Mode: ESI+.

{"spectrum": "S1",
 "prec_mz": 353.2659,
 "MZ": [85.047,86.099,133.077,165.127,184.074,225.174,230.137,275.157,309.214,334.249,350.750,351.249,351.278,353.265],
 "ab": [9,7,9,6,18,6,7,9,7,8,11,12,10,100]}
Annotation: No confident match or formula. Retention 577 s.

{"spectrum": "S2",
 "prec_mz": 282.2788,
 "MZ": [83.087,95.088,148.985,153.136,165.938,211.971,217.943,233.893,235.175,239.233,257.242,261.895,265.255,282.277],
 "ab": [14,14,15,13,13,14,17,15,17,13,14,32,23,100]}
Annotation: Tentative composition C18H36NO+. Much of the strong signal is not assigned to this ion. Retention 579 s.

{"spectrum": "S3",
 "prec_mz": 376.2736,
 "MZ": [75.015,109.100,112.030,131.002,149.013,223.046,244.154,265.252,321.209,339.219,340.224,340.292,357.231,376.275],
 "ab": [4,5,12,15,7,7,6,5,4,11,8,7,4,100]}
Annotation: Unknown. Retention 583 s.

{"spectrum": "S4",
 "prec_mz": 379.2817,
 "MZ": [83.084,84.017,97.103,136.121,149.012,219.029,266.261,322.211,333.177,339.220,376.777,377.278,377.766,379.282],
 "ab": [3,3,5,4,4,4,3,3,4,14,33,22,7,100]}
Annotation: Tentative composition C21H40NaO4+. Another ion of the same compound would help confirm this. Retention 584 s.

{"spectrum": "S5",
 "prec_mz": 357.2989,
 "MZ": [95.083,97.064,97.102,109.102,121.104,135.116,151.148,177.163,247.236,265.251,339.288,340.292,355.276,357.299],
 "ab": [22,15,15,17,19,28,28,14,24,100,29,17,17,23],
 "annotation": ["","C6H9O+","C7H13+","","","C10H15+","C11H19+","C13H21+","","C18H33O+ (loss of C3H8O3)","C21H39O3+ (loss of H2O)","","","precursor"]}
Annotation: Ion C21H41O4+, likely [M+H]+ of C21H40O4; structure open. Retention 584 s.

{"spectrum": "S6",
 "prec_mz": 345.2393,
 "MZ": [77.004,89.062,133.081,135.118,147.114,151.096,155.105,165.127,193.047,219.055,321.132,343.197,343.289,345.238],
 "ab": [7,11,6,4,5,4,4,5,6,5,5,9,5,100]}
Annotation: Composition C20H34NaO3+; not identified further. Another ion of the same compound would help confirm this. Retention 586 s.

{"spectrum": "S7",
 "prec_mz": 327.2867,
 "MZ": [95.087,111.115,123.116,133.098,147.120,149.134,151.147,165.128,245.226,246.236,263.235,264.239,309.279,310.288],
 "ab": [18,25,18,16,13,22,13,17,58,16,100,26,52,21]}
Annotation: Tentative composition C20H39O3+. This scan alone may not settle the call. Retention 589 s.

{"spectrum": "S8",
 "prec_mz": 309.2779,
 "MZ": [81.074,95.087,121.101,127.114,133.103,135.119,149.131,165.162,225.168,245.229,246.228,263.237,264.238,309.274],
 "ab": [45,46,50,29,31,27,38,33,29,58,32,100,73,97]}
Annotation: Losses from the precursor: C2H6O to 263.237. Fragments with one fitting formula: 121.101 C9H13+. Retention 590 s.

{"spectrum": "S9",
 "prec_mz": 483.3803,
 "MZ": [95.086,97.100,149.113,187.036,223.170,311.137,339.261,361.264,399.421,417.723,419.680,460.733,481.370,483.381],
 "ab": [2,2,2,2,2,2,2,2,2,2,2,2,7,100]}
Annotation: Tentative composition C30H52NaO3+. This scan alone may not settle the call. Retention 596 s.

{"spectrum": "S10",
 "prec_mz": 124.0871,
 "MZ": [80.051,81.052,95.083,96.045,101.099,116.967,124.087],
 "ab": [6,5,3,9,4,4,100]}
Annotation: Composition C6H10N3+; not identified further. This scan alone may not settle the call. Retention 596 s.

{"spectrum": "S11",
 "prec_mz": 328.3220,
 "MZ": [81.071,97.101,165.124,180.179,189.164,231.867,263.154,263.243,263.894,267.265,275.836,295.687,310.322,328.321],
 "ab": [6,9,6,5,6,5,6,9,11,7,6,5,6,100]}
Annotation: Tentative composition C20H42NO2+. This scan alone may not settle the call. Retention 599 s.

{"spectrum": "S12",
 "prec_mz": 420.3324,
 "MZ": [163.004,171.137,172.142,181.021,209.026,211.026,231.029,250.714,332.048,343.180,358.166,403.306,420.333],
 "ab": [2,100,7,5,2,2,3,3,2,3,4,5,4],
 "annotation": ["","C10H19O2+ from *CCOC(=O)C(CC)CCCC","","","","","","","","","","C22H43O6+ (loss of NH3)","precursor"]}
Annotation: Likely Triethylene glycol bis(2-ethylhexanoate), CCCCC(CC)C(=O)OCCOCCOCCOC(=O)C(CC)CCCC (C22H42O6, [M+NH4]+). Retention 600 s.
Possible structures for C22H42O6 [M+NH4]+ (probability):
Triethylene glycol bis(2-ethylhexanoate), CCCCC(CC)C(=O)OCCOCCOCCOC(=O)C(CC)CCCC, p=73%
something else, p=27%

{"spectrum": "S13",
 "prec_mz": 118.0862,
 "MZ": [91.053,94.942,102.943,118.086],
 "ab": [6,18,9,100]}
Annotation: Composition C5H12NO2+; not identified further. Retention 600 s.

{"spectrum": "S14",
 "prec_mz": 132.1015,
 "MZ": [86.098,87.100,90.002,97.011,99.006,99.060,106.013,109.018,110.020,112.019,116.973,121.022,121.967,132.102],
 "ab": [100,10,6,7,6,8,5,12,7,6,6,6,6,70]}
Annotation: Composition C6H14NO2+; not identified further. This scan alone may not settle the call. Retention 600 s.

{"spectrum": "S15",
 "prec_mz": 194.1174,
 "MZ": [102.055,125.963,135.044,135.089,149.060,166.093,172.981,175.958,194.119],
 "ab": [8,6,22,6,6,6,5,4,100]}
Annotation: Candidate ion formulas, none certain: C11H16NO2+, score 0.39. Losses from the precursor: C2H7N to 149.060, C3H9N to 135.044. Fragments with one fitting formula: 102.055 C4H8NO2+. Retention 605 s.

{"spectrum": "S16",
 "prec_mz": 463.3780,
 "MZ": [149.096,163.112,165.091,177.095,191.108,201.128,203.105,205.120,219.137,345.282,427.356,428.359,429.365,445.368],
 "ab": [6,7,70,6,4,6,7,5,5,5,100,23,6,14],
 "annotation": ["C10H13O+","C11H15O+","C10H13O2+","","","C14H17O+","C13H15O2+","","C14H19O2+","","C29H47O2+ (loss of 2 H2O)","","","C29H49O3+ (loss of H2O)"]}
Annotation: Tentatively Cc1c(C)c2c(c(C)c1O)CCC(C)(CCCC(C)CCCC(C)(O)CCCC(C)(C)O)O2 or a related isomer (C29H50O4, [M+H]+). Likely class: Prenol lipids. Retention 607 s.
Possible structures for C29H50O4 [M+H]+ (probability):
Cc1c(C)c2c(c(C)c1O)CCC(C)(CCCC(C)CCCC(C)(O)CCCC(C)(C)O)O2, p=37%
CC1=C(C)C(=O)C(CCC(C)(O)CCCC(C)CCCC(C)CCCC(C)(C)O)=C(C)C1=O, p=10%
Cc1c(C)c2c(c(C)c1O)CCC(C)(CCCC(C)CC(O)CC(C)CCCC(C)(C)O)O2, p=9%
Cc1c(C)c2c(c(C)c1O)CC(O)C(C)(CCCC(C)CCCC(C)CCCC(C)CO)O2 (in silico), p=4%
something else, p=40%

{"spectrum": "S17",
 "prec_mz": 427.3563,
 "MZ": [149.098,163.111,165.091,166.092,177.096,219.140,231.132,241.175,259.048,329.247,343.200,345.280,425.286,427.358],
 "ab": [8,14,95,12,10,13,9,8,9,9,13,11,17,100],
 "annotation": ["","C11H15O+","C10H13O2+","","","","","","","C22H33O2+ (loss of C7H14)","","C23H37O2+ (loss of C6H10)","","precursor"]}
Annotation: Ion C29H47O2+, likely [M+H]+ of C29H46O2; structure open. Likely class: Prenol lipids. Retention 607 s.
Possible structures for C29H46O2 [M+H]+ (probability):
CC(C)=CCCC(C)=CCCC(C)CCCC1(C)CCc2c(C)c(O)c(C)c(C)c2O1, p=30%
Cc1c(C)c2c(c(C)c1O)CCC(C)(CCCC(C)CC=CC(C)C=CCC(C)C)O2, p=14%
CC(C)=CCCC(C)CCCC(C)=CCCC1(C)CCc2c(C)c(O)c(C)c(C)c2O1 (in silico), p=3%
something else, p=53%

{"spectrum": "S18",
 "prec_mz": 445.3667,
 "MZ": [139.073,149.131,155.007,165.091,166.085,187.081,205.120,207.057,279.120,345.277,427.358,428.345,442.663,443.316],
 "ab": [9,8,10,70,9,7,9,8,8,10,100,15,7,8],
 "annotation": ["","C11H17+","","C10H13O2+","","","","","","C23H37O2+","C29H47O2+ (loss of H2O)","","",""]}
Annotation: Tentative composition C29H49O3+. Retention 608 s.

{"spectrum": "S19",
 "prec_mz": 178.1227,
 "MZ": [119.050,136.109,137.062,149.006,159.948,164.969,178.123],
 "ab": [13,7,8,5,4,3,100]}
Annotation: Tentative composition C11H16NO+. Retention 612 s.

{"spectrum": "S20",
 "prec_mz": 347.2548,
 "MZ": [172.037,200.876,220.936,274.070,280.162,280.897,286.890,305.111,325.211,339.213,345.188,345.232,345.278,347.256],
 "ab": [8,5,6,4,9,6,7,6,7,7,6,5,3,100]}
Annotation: Tentative composition C20H36NaO3+. This scan alone may not settle the call. Retention 612 s.

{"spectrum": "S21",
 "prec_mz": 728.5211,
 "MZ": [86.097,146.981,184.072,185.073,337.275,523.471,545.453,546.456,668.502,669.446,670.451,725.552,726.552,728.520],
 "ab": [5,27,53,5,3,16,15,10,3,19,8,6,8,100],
 "annotation": ["C5H12N+","C2H5NaO4P+","","","","","","","","C35H67NaO8P+ (loss of C3H9N)","","","","precursor"]}
Annotation: Tentative composition C38H76NNaO8P+. Likely class: Glycerophospholipids. Retention 618 s.

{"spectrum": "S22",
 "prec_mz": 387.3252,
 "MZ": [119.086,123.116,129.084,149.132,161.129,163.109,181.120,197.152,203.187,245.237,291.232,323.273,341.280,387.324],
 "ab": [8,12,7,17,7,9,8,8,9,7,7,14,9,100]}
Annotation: Tentative composition C26H43O2+. Retention 621 s.

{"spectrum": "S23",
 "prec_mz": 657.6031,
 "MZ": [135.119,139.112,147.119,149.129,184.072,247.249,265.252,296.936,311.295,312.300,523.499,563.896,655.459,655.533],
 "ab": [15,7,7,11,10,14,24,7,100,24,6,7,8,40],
 "annotation": ["","C9H15O+","","","","","C18H33O+","","C20H39O2+","","","","",""]}
Annotation: Tentative composition C40H81O6+. Another ion of the same compound would help confirm this. Retention 625 s.

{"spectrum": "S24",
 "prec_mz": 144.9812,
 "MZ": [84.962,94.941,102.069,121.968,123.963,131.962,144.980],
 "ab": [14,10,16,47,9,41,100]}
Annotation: Reads as inorganic or metal-containing ion. Retention 627 s.

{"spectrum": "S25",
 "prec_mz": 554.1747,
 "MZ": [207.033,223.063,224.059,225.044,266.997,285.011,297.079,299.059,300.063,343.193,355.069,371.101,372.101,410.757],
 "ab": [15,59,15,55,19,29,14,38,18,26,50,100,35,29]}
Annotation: Reads as siloxane background ion. Retention 628 s.

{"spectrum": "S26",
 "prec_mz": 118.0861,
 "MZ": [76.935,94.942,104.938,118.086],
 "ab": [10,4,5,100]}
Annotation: Tentative composition C5H12NO2+. This scan alone may not settle the call. Retention 637 s.

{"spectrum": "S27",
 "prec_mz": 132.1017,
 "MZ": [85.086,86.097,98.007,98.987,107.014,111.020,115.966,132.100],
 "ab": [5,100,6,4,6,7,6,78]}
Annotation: Candidate ion formulas, none certain: C6H14NO2+, score 0.49. Losses from the precursor: CH2O2 to 86.097. Fragments with one fitting formula: 86.097 C5H12N+. Retention 637 s.

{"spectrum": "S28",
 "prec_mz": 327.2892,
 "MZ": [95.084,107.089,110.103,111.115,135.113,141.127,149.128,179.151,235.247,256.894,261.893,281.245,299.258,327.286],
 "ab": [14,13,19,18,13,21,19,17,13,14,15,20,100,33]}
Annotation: Tentative composition C20H39O3+. Retention 638 s.

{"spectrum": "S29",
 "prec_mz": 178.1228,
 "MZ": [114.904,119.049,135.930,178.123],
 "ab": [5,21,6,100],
 "annotation": ["","C8H7O+ (loss of C3H9N)","","precursor"]}
Annotation: Tentative composition C11H16NO+. Retention 645 s.

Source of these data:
Source: Mus musculus
MS platform: maXis
Preparation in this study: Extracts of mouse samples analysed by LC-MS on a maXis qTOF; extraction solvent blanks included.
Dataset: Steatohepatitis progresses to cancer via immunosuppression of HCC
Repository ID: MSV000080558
